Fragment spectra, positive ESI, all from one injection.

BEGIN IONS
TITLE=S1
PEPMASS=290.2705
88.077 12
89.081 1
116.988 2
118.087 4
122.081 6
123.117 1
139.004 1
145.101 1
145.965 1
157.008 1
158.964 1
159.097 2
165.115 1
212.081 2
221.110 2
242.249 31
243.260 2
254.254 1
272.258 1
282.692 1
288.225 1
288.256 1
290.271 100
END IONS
Ion formula probably C16H36NO3+. Retention 4.3 min.

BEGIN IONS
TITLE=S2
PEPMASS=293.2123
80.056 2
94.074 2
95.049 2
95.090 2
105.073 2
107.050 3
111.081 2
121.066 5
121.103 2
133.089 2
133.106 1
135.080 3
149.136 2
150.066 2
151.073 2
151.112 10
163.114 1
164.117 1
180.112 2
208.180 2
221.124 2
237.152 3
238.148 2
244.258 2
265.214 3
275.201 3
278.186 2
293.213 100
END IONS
Ion formula probably C18H29O3+. Retention 4.4 min.

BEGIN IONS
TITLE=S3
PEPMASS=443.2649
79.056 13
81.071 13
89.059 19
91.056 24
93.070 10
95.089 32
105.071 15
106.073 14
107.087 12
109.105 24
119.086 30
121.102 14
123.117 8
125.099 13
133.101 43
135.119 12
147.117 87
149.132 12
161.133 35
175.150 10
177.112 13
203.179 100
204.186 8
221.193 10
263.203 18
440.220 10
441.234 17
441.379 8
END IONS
Ion formula C23H39O8+; adduct and structure open. A better scan would help confirm this. Retention 4.4 min.

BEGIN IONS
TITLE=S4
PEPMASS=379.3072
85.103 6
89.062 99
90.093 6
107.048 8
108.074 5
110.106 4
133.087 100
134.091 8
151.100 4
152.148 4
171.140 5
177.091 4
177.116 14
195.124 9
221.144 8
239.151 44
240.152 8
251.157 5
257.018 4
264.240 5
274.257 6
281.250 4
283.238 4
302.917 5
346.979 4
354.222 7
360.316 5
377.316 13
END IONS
Ion formula probably C20H43O6+. A better scan would help confirm this. Retention 4.4 min.
Possible structures for C20H42O6 [M+H]+ (probability): 2-[2-[2-[2-(2-decoxyethoxy)ethoxy]ethoxy]ethoxy]ethanol, CCCCCCCCCCOCCOCCOCCOCCOCCO 31%; CCCCCCC(C)CCOCCOCCOCCOCCOCCO 8%; CC(C)CCCCCCCOCCOCCOCCOCCOCCO 4%; CCCCCCCC(C)COCCOCCOCCOCCOCCO 4%; other 53%
Peaks: 239.151: C10H23O6+ (loss of C10H20); 195.124: C8H19O5+ (loss of C12H24O); 171.140: C10H19O2+; 133.087: C6H13O3+; 85.103: C6H13+

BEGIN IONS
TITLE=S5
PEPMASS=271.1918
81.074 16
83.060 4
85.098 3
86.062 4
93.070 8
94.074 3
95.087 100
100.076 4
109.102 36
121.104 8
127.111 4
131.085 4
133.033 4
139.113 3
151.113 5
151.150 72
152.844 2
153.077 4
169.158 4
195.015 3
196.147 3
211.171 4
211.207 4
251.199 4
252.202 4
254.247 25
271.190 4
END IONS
Ion formula C15H27O4+; adduct and structure open. A better scan would help confirm this. Some main peaks are unassigned, so the spectrum may be mixed. Retention 4.4 min.

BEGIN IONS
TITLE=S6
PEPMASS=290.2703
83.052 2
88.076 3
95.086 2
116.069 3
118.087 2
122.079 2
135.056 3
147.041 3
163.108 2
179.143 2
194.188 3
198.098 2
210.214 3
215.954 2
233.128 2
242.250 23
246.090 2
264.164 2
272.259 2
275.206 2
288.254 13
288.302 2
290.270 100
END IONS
Ion C16H36NO3+, likely [M+H]+ of C16H35NO3; structure open. Retention 4.3 min.

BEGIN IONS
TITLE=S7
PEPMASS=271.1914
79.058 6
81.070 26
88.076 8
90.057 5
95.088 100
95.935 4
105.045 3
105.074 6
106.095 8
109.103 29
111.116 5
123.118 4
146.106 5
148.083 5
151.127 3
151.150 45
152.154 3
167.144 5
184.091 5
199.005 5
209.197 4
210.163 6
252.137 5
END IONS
Ion formula C15H27O4+; adduct and structure open. A better scan would help confirm this. Some main peaks are unassigned, so the spectrum may be mixed. Retention 4.2 min.

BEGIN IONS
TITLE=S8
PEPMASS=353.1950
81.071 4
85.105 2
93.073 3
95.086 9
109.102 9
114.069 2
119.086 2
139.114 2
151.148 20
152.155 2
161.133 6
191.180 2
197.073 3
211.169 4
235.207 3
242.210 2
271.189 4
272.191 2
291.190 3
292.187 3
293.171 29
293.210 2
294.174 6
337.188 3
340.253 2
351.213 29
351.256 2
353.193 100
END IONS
Small ions: 161.133 C12H17+, 119.086 C9H11+, 109.102 C8H13+, 95.086 C7H11+. Formula: undetermined. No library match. Retention 4.4 min.

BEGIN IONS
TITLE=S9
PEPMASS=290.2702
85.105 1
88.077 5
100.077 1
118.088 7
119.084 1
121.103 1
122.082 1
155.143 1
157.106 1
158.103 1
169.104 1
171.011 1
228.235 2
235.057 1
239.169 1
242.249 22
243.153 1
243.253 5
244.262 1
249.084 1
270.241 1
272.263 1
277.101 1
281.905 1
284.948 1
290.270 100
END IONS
Ion formula C16H36NO3+; adduct and structure open. A better scan would help confirm this. Retention 4.3 min.

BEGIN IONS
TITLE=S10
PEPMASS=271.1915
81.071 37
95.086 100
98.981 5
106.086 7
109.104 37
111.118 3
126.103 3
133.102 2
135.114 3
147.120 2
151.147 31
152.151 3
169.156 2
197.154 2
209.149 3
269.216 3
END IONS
Ion formula C15H27O4+; adduct and structure open. A better scan would help confirm this. Retention 4.1 min.
Possible structures for C15H26O4 [M+H]+ (probability): CC(=O)OCCC1C(C)(C)CCCC1(C)OC(C)=O 13%; methyl 2-acetyloxy-1-hexylcyclopentane-1-carboxylate, CCCCCCC1(C(=O)OC)CCCC1OC(C)=O 4%; 4,4-dimethyl-2-octyl-5-oxooxolane-3-carboxylic acid, CCCCCCCCC1OC(=O)C(C)(C)C1C(=O)O 3%; other 80%
Peaks: 95.086: C7H11+ (loss of C8H16O4); 81.071: C6H9+ (loss of C9H18O4)

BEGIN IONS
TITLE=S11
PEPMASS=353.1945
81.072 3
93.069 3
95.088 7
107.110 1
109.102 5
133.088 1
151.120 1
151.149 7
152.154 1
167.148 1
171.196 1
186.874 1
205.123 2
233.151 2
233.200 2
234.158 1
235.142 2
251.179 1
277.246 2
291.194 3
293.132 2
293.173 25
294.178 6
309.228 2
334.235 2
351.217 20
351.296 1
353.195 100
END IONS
Ion formula probably C17H30NaO6+. A better scan would help confirm this. Retention 4.2 min.

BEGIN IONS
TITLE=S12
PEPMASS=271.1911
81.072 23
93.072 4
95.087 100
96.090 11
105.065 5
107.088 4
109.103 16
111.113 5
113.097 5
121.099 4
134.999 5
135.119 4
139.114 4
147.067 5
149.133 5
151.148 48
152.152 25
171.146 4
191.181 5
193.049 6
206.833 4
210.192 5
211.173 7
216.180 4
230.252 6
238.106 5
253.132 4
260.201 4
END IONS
Ion formula C15H27O4+; adduct and structure open. A better scan would help confirm this. Some main peaks are unassigned, so the spectrum may be mixed. Retention 4.4 min.

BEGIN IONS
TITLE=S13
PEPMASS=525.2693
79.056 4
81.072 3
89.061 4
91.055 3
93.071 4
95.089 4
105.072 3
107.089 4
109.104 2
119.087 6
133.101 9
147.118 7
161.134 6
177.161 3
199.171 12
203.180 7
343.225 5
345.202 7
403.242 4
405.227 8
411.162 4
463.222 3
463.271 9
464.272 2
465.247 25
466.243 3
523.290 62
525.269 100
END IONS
Small ions: 161.134 C12H17+, 147.118 C11H15+, 119.087 C9H11+, 93.071 C7H9+, 89.061 C4H9O2+. Formula: undetermined. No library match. Retention 4.3 min.

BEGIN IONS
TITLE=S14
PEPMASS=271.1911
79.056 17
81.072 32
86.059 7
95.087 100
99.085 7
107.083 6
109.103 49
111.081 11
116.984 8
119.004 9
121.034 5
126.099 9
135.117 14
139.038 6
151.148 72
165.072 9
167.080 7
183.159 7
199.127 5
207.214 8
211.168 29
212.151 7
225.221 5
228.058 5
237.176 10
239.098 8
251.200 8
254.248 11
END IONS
Ion formula C15H27O4+; adduct and structure open. Retention 4.4 min.

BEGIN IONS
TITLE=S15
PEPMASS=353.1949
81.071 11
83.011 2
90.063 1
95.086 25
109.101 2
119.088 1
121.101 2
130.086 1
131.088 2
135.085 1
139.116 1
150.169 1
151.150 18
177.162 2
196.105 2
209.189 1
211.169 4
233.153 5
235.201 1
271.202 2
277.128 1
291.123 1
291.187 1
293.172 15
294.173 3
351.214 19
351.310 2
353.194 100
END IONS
Ion formula probably C17H30NaO6+. A better scan would help confirm this. Retention 4.3 min.
Peaks: 353.194: C17H30NaO6+ (precursor); 233.153: C13H22NaO2+ (loss of C4H8O4); 211.169: C11H24NaO2+ (loss of C6H6O4); 209.189: C12H26NaO+ (loss of C5H4O5); 151.150: C11H19+; 121.101: C9H13+; 109.101: C8H13+; 95.086: C7H11+; 83.011: C2H4NaO2+; 81.071: C6H9+

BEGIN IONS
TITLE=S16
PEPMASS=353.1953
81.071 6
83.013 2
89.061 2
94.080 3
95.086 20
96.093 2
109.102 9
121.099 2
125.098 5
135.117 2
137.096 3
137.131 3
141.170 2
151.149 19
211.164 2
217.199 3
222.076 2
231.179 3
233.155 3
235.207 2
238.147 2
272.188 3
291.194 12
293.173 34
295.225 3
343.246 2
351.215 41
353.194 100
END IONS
Small ions: 151.149 C11H19+, 125.098 C8H13O+, 109.102 C8H13+, 95.086 C7H11+, 81.071 C6H9+. Formula: undetermined. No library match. Retention 4.3 min.

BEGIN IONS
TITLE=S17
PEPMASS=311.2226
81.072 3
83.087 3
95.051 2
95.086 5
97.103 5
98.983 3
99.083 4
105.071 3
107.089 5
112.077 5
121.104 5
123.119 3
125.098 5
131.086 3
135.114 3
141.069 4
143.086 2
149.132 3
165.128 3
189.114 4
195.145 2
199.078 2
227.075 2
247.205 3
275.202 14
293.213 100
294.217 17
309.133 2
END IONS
Ion C18H31O4+, likely [M+H]+ of C18H30O4; structure open. Retention 4.3 min.
Peaks: 293.213: C18H29O3+ (loss of H2O); 275.202: C18H27O2+ (loss of 2 H2O); 189.114: C9H17O4+ (loss of C9H14); 125.098: C8H13O+ (loss of C10H18O3); 97.103: C7H13+; 95.086: C7H11+

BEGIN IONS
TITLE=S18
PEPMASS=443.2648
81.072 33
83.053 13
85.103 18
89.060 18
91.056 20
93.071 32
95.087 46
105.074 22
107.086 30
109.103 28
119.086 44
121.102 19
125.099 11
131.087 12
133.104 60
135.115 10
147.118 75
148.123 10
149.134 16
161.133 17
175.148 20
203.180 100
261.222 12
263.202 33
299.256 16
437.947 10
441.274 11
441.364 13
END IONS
Ion formula probably C23H39O8+. Retention 4.4 min.
Possible structures for C23H38O8 [M+H]+ (probability): Cochliobolin E, CC(=O)OCC1C2C(COC3OC(CO)C(O)C(O)C3O)=C(C)C1(C)CCC2C(C)C 11%; other 89%
Peaks: 161.133: C12H17+; 149.134: C11H17+; 147.118: C11H15+; 131.087: C10H11+; 121.102: C9H13+; 119.086: C9H11+; 109.103: C8H13+; 107.086: C8H11+; 95.087: C7H11+; 93.071: C7H9+; 91.056: C7H7+; 89.060: C4H9O2+; 85.103: C6H13+

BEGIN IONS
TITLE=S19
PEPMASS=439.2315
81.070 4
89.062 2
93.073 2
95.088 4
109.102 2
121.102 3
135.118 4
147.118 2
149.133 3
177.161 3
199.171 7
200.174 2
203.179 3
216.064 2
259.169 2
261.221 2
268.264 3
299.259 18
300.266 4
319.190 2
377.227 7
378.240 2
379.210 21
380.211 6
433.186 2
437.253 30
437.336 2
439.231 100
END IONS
Ion formula probably C21H36NaO8+. A better scan would help confirm this. Retention 4.3 min.

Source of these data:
Organism: Homo sapiens
Instrument: maXis
Study design: Stool or swab samples from American Gut Project participants were compared by dietary plant diversity: people eating more than 30 types of plants per week versus fewer than 10. Untargeted LC-MS data were processed with MZmine for feature-based molecular networking.
Treatment: diet with fewer than 10 types of plants
Method: maXis QTOF LC-MS
Project: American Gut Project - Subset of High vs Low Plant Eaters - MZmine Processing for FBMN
